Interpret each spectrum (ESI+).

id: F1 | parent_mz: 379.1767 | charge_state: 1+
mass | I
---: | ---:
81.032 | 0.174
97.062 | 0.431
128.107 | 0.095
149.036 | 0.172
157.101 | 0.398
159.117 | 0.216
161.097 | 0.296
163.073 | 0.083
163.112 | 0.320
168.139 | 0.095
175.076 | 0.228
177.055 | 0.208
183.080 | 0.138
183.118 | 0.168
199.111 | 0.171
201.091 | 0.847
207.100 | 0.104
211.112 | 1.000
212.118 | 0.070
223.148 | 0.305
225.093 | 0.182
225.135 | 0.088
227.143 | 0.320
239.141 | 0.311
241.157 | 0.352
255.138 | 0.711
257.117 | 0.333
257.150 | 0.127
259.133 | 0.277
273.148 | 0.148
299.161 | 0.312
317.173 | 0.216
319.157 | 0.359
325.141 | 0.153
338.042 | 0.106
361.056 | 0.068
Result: C20H27O7+; most likely C20H26O7 as [M+H]+. No structure assigned. (p = 0.72). Elutes at 245 s.
Peak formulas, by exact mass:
  157.101 C12H13+
  159.117 C12H15+
  163.073 C10H11O2+
  177.055 C10H9O3+
  183.080 C13H11O+
  199.111 C14H15O+
  201.091 C13H13O2+
  207.100 C12H15O3+
  211.112 C15H15O+
  223.148 C17H19+
  227.143 C16H19O+
  239.141 C17H19O+
  241.157 C17H21O+
  255.138 C17H19O2+
  257.117 C16H17O3+
  257.150 C17H21O2+
  273.148 C17H21O3+
  299.161 C19H23O3+ loss of CH4O4
  317.173 C19H25O4+ loss of CH2O3
  325.141 C20H21O4+ loss of 3 H2O

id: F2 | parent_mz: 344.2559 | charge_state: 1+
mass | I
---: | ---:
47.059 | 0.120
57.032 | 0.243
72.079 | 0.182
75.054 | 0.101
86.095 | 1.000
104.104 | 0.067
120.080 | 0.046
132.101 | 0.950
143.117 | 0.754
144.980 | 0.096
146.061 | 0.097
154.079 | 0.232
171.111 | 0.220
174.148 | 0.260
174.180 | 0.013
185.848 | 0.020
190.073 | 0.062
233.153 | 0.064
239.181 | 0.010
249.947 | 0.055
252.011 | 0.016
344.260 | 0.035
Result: Ion formula probably C17H34N3O4+. (p = 0.60). Elutes at 253 s.
Peak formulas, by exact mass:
  86.095 C5H12N+
  120.080 C8H10N+
  132.101 C6H14NO2+
  143.117 C7H15N2O+
  171.111 C8H15N2O2+
  174.148 C9H20NO2+
  233.153 C15H21O2+

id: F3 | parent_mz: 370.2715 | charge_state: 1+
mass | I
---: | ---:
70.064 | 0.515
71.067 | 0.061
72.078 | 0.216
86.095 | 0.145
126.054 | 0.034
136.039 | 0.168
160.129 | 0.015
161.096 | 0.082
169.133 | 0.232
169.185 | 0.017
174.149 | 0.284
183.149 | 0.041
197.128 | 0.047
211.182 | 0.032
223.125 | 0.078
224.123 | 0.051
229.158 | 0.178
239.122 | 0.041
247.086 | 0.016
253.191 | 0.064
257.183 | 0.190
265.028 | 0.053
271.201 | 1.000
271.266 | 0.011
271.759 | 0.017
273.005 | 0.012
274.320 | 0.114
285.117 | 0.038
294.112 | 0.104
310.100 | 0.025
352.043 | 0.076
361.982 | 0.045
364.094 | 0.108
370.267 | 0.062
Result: C19H36N3O4+; most likely C19H35N3O4 as [M+H]+. No structure assigned. This scan alone may not settle the call. (p = 0.92). Elutes at 242 s.
Peak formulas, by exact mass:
  70.064 C4H8N+
  86.095 C5H12N+
  136.039 C7H6NO2+
  169.133 C9H17N2O+
  174.149 C9H20NO2+
  197.128 C10H17N2O2+
  229.158 C16H21O+
  253.191 C14H25N2O2+
  257.183 C13H25N2O3+
  271.201 C14H27N2O3+ loss of C5H9NO
  370.267 precursor

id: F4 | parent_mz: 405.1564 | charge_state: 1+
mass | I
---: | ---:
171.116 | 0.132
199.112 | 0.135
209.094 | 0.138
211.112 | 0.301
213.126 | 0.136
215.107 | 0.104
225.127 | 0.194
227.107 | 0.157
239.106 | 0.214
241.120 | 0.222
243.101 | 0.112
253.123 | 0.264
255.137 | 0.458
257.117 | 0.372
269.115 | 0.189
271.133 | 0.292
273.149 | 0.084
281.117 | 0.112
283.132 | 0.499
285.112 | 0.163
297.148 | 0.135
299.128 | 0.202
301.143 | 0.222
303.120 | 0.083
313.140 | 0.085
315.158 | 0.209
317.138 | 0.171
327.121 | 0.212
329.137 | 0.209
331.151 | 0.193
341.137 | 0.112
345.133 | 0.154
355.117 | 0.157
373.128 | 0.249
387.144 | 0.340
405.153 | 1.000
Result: C21H25O8+; most likely C21H24O8 as [M+H]+. No structure assigned. (p = 0.81). Elutes at 229 s.
Peak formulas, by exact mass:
  171.116 C13H15+
  209.094 C15H13O+
  213.126 C15H17O+
  225.127 C16H17O+
  239.106 C16H15O2+
  241.120 C16H17O2+
  243.101 C15H15O3+
  255.137 C17H19O2+
  257.117 C16H17O3+
  269.115 C17H17O3+
  271.133 C17H19O3+
  283.132 C18H19O3+
  285.112 C17H17O4+
  297.148 C19H21O3+
  301.143 C18H21O4+
  303.120 C17H19O5+
  313.140 C19H21O4+ loss of C2H4O4
  315.158 C19H23O4+ loss of C2H2O4
  317.138 C18H21O5+ loss of C3H4O3
  327.121 C19H19O5+ loss of C2H6O3
  329.137 C19H21O5+ loss of C2H4O3
  331.151 C19H23O5+ loss of C2H2O3
  341.137 C20H21O5+ loss of CH2O2 + H2O
  345.133 C19H21O6+ loss of C2H4O2
  355.117 C20H19O6+ loss of CH6O2
  373.128 C20H21O7+ loss of CH4O
  387.144 C21H23O7+ loss of H2O
  405.153 precursor

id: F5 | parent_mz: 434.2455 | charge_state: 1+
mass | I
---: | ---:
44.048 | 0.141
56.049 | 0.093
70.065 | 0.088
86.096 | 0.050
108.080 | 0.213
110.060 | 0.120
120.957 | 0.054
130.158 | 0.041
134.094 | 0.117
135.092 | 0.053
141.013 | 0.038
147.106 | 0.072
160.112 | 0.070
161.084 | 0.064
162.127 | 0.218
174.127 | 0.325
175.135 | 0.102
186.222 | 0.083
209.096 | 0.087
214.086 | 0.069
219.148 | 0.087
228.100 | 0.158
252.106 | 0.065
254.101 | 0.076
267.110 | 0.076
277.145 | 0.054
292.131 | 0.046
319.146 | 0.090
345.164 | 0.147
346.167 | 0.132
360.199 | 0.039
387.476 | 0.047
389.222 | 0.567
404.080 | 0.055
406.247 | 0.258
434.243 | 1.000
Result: C26H32N3O3+; most likely C26H31N3O3 as [M+H]+. No structure assigned. (p = 0.76). Elutes at 250 s.
Peak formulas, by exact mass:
  44.048 C2H6N+
  56.049 C3H6N+
  70.065 C4H8N+
  86.096 C5H12N+
  108.080 C7H10N+
  110.060 C6H8NO+
  130.158 C8H20N+
  162.127 C11H16N+
  174.127 C12H16N+
  175.135 C12H17N+•
  214.086 C13H12NO2+
  219.148 C13H19N2O+
  228.100 C14H14NO2+
  267.110 C16H15N2O2+
  292.131 C19H18NO2+
  319.146 C25H19+
  346.167 C22H22N2O2+•
  389.222 C25H29N2O2+ loss of CH3NO
  406.247 C25H32N3O2+ loss of CO
  434.243 precursor

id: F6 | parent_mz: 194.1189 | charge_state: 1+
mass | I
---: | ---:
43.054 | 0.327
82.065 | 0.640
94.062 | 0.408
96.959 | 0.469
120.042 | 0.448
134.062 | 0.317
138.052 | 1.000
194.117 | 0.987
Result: Composition C11H16NO2+; not identified further. This scan alone may not settle the call. Some main peaks are unassigned, so the spectrum may be mixed. Elutes at 240 s.

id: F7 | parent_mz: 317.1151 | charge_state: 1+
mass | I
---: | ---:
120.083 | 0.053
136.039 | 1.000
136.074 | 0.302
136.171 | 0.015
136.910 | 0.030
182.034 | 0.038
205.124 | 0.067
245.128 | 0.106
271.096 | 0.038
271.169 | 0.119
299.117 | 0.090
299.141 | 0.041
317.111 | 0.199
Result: Ion formula probably C16H17N2O5+. (p = 0.61). Elutes at 262 s.
Possible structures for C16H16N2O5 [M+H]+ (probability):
  o-Nitrobenzyl-O-tyrosine, NC(Cc1ccc(OCc2ccccc2[N+](=O)[O-])cc1)C(=O)O: 0.34
  other: 0.66
Peak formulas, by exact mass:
  136.039 C7H6NO2+
  136.074 C8H10NO+
  245.128 C14H17N2O2+ loss of C2O3
  317.111 precursor

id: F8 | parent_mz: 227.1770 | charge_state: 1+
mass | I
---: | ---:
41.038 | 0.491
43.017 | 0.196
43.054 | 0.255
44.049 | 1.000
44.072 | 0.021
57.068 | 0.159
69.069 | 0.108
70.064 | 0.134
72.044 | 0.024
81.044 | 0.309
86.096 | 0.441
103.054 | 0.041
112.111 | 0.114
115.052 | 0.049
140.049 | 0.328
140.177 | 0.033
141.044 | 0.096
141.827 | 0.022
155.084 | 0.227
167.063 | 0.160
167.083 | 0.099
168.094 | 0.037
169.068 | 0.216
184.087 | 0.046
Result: Composition C12H23N2O2+; not identified further. Likely class: Carboxylic acids and derivatives. (p = 0.92). Elutes at 227 s.
Possible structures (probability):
  Leucylleucine, CC(C)CC(N)C(=O)NC(CC(C)C)C(=O)O as [M+H-H2O]+: 0.29
  Cyclo-(Leu-Ile), CCC(C)C1N=C(O)C(CC(C)C)N=C1O as [M+H]+: 0.04
  other: 0.67
Peak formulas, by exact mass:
  41.038 C3H5+
  43.017 C2H3O+
  43.054 C3H7+
  44.049 C2H6N+
  69.069 C5H9+
  70.064 C4H8N+
  81.044 C4H5N2+
  86.096 C5H12N+
  103.054 C8H7+
  112.111 C7H14N+

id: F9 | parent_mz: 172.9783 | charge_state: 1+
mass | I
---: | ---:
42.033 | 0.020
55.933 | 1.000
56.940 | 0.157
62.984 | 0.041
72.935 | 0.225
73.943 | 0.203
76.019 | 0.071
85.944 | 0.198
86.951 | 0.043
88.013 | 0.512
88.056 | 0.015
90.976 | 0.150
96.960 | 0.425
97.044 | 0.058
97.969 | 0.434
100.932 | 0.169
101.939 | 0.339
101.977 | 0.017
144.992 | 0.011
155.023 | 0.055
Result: Reads as inorganic or metal-containing ion. (p = 0.80). Elutes at 224 s.

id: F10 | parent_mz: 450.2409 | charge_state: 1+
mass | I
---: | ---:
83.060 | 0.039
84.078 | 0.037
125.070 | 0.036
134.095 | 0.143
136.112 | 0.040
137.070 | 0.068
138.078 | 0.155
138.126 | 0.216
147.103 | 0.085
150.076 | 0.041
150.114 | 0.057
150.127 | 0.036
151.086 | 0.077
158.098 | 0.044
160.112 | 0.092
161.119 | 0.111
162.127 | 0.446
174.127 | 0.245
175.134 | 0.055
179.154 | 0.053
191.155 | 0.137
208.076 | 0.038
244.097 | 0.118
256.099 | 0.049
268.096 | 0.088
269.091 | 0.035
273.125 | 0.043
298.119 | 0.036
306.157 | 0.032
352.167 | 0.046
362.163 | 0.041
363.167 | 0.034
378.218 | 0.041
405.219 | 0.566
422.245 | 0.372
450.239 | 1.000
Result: C26H32N3O4+; most likely C26H31N3O4 as [M+H]+. No structure assigned. Likely class: Carboxylic acids and derivatives. (p = 0.97). Elutes at 243 s.
Possible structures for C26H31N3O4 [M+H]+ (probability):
  Cycloexpansamine A, CC1(C)CC(=O)c2c(O)ccc3c2N1C(=O)C31CC23CN4CCCC4(CC2C1(C)C)C(=O)N3: 0.12
  other: 0.88
Peak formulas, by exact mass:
  83.060 C4H7N2+
  125.070 C6H9N2O+
  134.095 C9H12N+
  136.112 C9H14N+
  137.070 C7H9N2O+
  138.078 C7H10N2O+•
  138.126 C9H16N+
  147.103 C10H13N+•
  150.114 C9H14N2+•
  150.127 C10H16N+
  151.086 C8H11N2O+
  161.119 C11H15N+•
  162.127 C11H16N+
  174.127 C12H16N+
  179.154 C11H19N2+
  244.097 C14H14NO3+
  268.096 C16H14NO3+
  269.091 C15H13N2O3+
  273.125 C20H17O+
  306.157 C19H20N3O+
  352.167 C25H22NO+ loss of CH10N2O3
  362.163 C25H20N3+ loss of CH12O4
  363.167 C22H23N2O3+ loss of C4H9NO
  450.239 precursor

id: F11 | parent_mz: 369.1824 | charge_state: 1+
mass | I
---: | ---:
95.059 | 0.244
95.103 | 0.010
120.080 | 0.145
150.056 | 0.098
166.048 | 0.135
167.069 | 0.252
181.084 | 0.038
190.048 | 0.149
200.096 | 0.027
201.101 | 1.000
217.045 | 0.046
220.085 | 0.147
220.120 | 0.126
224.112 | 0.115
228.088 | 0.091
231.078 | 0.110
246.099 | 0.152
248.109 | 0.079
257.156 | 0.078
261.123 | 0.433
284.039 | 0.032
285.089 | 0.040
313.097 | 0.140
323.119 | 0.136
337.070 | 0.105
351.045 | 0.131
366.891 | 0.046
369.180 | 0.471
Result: C21H25N2O4+; most likely C21H24N2O4 as [M+H]+. No structure assigned. (p = 0.86). Elutes at 259 s.
Possible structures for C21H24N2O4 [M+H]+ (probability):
  Mitraphylline, COC(=O)C1=COC(C)C2CN3CCC4(C(=O)Nc5ccccc54)C3CC12: 0.22
  other: 0.78
Peak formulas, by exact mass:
  95.059 C5H7N2+
  120.080 C8H10N+
  166.048 C8H8NO3+
  167.069 C9H11O3+
  190.048 C10H8NO3+
  201.101 C12H13N2O+
  220.120 C12H16N2O2+•
  246.099 C13H14N2O3+•
  261.123 C14H17N2O3+
  369.180 precursor

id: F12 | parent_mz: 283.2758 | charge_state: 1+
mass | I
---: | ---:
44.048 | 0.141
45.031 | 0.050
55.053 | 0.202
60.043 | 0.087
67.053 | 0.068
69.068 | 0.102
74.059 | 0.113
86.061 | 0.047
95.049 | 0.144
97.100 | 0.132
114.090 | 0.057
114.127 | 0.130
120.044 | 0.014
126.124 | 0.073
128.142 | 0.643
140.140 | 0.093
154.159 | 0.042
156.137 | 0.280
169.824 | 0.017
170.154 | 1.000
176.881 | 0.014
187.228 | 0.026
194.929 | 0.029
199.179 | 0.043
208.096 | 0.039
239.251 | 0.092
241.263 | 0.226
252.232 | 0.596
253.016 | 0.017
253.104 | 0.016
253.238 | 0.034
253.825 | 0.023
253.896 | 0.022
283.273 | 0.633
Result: C17H35N2O+; most likely C17H34N2O as [M+H]+. No structure assigned. (p = 0.94). Elutes at 239 s.
Peak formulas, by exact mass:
  44.048 C2H6N+
  60.043 C2H6NO+
  74.059 C3H8NO+
  95.049 C6H7O+
  97.100 C7H13+
  114.090 C6H12NO+
  114.127 C7H16N+
  128.142 C8H18N+
  154.159 C10H20N+
  156.137 C9H18NO+
  199.179 C11H23N2O+ loss of C6H12
  241.263 C15H33N2+ loss of C2H2O
  252.232 C16H30NO+ loss of CH5N
  283.273 precursor

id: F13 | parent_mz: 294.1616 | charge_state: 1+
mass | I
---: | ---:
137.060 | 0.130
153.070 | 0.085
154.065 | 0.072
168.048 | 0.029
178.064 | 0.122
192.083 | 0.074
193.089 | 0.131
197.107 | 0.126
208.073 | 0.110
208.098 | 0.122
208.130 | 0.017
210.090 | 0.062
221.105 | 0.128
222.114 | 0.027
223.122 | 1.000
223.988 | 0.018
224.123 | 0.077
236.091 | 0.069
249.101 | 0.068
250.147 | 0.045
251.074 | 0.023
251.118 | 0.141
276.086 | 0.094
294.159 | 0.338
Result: Ion formula probably C18H20N3O+. Possibly formed in the source. (p = 0.83). Elutes at 234 s.
Peak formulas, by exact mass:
  178.064 C13H8N+
  197.107 C13H13N2+ loss of C5H7NO
  208.073 C14H10NO+ loss of C4H10N2
  208.098 C14H12N2+•
  210.090 C14H12NO+ loss of C4H8N2
  221.105 C15H13N2+ loss of C3H7NO
  223.122 C15H15N2+ loss of C3H5NO
  249.101 C16H13N2O+ loss of C2H7N
  251.118 C16H15N2O+ loss of C2H5N
  294.159 precursor

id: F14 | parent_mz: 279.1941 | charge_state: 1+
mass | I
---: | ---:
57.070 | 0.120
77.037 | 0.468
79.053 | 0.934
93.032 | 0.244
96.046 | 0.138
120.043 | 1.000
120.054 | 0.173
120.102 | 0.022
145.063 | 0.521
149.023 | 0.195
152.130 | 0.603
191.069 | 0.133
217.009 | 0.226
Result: Low-mass fragments fit 79.053 C6H7+, 77.037 C6H5+, 57.070 C4H9+. Elutes at 259 s.

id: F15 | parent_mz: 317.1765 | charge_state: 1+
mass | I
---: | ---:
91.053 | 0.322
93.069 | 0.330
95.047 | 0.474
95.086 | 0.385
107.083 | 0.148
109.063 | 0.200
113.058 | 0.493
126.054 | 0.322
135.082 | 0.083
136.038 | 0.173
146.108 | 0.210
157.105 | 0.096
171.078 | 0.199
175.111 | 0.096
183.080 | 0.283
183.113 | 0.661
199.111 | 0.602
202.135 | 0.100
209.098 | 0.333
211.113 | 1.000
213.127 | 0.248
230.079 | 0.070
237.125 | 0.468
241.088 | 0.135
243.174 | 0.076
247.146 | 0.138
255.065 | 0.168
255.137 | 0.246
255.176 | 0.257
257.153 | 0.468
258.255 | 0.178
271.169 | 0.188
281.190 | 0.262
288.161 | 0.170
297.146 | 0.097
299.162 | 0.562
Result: Composition C19H25O4+; not identified further. Elutes at 248 s.

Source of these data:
Sample origin: Aspergillus parvulus
Instrument: 6545 Q-TOF LC/MS
Sample metadata: strain: IBT 22039; setting: agar plate screening; medium: malt extract autolysate agar (Oxoid)
Data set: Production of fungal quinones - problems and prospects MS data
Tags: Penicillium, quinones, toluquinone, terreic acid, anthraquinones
